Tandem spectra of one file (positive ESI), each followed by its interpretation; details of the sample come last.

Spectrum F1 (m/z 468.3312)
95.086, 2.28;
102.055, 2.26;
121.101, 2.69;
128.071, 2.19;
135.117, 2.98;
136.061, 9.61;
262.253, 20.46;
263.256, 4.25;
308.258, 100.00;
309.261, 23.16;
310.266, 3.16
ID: Tentative formulas, best first: C26H46NO6+ (90% of fragment height). Assuming C26H46NO6+: assigned ions: 308.258 C19H34NO2+, 262.253 C18H32N+, 136.061 C4H10NO4+. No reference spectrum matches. tR 6.4 min.

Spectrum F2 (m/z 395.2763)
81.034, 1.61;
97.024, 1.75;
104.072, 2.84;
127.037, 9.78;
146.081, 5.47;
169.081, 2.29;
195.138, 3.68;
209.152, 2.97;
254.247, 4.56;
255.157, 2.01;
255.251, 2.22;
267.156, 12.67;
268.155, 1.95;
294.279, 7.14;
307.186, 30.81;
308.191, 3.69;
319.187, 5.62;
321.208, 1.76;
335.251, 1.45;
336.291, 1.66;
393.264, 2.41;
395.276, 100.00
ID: Best ion formula, uncertain: C23H39O5+. This scan alone may not settle the call. tR 6.6 min.

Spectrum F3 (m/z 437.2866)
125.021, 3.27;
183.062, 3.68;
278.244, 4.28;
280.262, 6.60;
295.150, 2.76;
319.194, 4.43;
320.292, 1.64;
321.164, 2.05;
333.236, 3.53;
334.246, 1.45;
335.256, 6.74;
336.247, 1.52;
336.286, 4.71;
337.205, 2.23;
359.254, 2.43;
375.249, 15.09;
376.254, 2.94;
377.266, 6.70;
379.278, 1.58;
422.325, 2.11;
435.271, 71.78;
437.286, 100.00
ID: Best ion formula, uncertain: C23H42NaO6+. tR 6.4 min.

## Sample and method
Source given for the study: food metagenome
Mass spectrometer: maXis
Method: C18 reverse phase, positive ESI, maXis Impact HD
Material: food
Extract: ethanol-water
Dataset: GFOP - Food - Plate1-26;28
MassIVE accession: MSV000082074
